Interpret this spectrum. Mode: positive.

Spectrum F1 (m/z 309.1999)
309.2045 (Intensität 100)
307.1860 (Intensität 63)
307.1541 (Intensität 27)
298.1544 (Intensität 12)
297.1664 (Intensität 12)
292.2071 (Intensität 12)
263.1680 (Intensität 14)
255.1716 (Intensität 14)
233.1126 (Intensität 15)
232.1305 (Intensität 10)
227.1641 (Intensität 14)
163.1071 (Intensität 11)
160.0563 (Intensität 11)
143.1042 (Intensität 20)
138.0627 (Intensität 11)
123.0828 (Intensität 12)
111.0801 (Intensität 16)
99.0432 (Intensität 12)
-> Fragments with one fitting formula: 163.1071 C6H15N2O3+, 111.0801 C7H11O+. RT 3.8 min.
